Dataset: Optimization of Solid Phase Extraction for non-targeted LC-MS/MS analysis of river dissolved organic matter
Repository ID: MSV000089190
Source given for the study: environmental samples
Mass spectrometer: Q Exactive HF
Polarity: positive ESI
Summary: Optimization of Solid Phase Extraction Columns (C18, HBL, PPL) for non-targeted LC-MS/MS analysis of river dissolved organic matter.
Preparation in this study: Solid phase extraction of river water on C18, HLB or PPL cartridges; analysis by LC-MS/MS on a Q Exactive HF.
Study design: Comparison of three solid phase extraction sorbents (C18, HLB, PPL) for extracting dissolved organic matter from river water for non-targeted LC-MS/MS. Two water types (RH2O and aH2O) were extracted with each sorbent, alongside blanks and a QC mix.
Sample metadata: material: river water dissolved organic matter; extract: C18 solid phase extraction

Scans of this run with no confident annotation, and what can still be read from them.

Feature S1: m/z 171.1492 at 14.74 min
strong (>30%): 72.0450 [C3H6NO+ (loss of C6H13N)] 89.0715 [C3H9N2O+ (loss of C6H10)] 171.1486 [C9H19N2O+ (precursor)]
medium (5-30%): 55.0549 [C4H7+] 70.0658 [C4H8N+] 72.0815 [C4H10N+ (loss of C5H9NO)] 83.0860 [C6H11+ (loss of C3H8N2O)] 100.0873 111.0920 [C6H11N2+ (loss of C3H8O)] 113.1075 [C6H13N2+ (loss of C3H6O)] 128.1185 154.0971 154.1339
weak (<5%): 58.0657 59.0610 71.0608 83.0606 [C4H7N2+ (loss of C5H12O)] 85.0761 [C4H9N2+ (loss of C5H10O)] 109.0760 [C6H9N2+ (loss of C3H10O)] 126.1025 147.9687 153.1130
ID: Likely formula C9H18N2O ([M+H]+, ion C9H19N2O+).
Chance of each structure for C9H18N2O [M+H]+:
  3-Cyclohexyl-1,1-dimethylurea, CN(C)C(=O)NC1CCCCC1, p=14%
  not listed, p=86%

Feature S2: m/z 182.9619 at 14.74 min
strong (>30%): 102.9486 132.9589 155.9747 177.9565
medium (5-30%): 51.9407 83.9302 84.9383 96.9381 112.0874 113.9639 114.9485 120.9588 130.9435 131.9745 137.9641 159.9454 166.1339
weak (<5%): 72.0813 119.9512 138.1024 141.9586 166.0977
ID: Likely inorganic or metal-containing ion.

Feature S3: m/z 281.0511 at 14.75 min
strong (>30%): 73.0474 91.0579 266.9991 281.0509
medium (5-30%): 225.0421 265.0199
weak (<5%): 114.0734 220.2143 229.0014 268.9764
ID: Likely siloxane background ion.

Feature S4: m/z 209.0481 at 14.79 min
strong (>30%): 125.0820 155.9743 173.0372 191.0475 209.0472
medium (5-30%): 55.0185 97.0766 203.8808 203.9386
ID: Fragments with one fitting formula: 97.0766 C5H9N2+.

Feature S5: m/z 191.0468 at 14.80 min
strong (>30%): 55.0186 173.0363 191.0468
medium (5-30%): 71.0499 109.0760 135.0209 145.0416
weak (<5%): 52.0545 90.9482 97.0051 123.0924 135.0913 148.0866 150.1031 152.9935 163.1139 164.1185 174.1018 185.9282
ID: Neutral losses: H2O to 173.0363. Fragments with one fitting formula: 109.0760 C6H9N2+.

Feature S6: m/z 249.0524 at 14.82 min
strong (>30%): 55.0186 [C3H3O+] 159.0205 [C6H8O3P+ (loss of C3H6O3)] 213.0313 [C9H10O4P+ (loss of 2 H2O)] 231.0420 [C9H12O5P+ (loss of H2O)] 249.0523 [C9H14O6P+ (precursor)]
medium (5-30%): 102.9948 131.0257 177.0310 [C6H10O4P+ (loss of C3H4O2)] 218.2558
weak (<5%): 93.9272 115.0311 121.0044 [C3H6O3P+] 175.0151 [C6H8O4P+ (loss of C3H6O2)] 182.8886 185.0375 199.8911 226.0432 244.8894
ID: Tentative composition C9H14O6P+.
Chance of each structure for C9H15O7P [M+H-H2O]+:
  3-[bis(2-carboxyethyl)phosphoryl]propanoic acid, O=C(O)CCP(=O)(CCC(=O)O)CCC(=O)O, p=30%
  not listed, p=70%

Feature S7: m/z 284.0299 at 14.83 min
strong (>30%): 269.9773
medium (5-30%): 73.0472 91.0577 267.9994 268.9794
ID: Likely inorganic or metal-containing ion.

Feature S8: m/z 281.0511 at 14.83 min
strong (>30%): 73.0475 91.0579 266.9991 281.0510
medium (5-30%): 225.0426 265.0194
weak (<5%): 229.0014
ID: Likely siloxane background ion.
